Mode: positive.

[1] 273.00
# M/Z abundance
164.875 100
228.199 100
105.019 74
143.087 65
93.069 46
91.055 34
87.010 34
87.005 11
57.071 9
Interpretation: Likely inorganic or metal-containing ion. This scan alone may not settle the call. Elutes at 932 s.

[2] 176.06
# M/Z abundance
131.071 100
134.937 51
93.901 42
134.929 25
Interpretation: Likely inorganic or metal-containing ion. This scan alone may not settle the call. Elutes at 933 s.

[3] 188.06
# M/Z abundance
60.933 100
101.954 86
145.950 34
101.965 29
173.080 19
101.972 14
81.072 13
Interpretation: Likely inorganic or metal-containing ion. This scan alone may not settle the call. Elutes at 933 s.

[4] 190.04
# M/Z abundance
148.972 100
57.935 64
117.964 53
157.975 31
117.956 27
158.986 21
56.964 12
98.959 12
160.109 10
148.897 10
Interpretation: Likely inorganic or metal-containing ion. This scan alone may not settle the call. Elutes at 933 s.

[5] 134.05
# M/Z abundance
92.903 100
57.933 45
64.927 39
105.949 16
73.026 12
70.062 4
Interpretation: Likely inorganic or metal-containing ion. Elutes at 933 s.

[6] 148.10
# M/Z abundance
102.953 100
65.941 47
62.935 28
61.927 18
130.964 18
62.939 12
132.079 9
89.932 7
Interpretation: Likely inorganic or metal-containing ion. Elutes at 933 s.

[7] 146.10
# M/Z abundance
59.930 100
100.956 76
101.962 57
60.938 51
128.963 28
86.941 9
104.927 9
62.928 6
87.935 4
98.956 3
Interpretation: Likely inorganic or metal-containing ion. Elutes at 934 s.

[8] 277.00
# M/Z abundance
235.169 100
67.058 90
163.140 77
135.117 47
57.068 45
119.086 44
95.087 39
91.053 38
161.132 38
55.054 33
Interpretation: By mass alone: 55.054 C4H7+. Elutes at 934 s.

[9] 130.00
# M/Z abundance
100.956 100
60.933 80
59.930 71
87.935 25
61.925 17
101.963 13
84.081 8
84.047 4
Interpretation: Likely inorganic or metal-containing ion. Elutes at 934 s.

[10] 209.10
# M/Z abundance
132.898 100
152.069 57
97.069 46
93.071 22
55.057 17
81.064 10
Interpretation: Likely inorganic or metal-containing ion. This scan alone may not settle the call. Elutes at 935 s.

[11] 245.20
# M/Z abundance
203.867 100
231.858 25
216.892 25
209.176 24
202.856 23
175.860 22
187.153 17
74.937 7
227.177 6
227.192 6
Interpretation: Likely inorganic or metal-containing ion. Elutes at 935 s.

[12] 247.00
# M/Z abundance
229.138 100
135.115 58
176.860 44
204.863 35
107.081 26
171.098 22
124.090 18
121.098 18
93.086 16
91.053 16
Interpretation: Likely inorganic or metal-containing ion. This scan alone may not settle the call. Elutes at 935 s.

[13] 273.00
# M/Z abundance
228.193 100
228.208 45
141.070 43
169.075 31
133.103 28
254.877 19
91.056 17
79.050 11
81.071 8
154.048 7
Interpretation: Likely inorganic or metal-containing ion. This scan alone may not settle the call. Elutes at 935 s.

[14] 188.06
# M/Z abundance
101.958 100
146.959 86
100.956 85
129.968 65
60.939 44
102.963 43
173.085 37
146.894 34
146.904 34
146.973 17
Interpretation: Likely inorganic or metal-containing ion. Elutes at 935 s.

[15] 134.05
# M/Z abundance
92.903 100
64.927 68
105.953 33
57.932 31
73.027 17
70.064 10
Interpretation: Likely inorganic or metal-containing ion. Elutes at 936 s.

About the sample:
Organism: Mus musculus
Instrument: ABI Sciex 5600 TripleTOF
Material: serum
Genotype: Ahr heterozygous (Ahr+/-)
Treatment: none (chow diet)
Dataset: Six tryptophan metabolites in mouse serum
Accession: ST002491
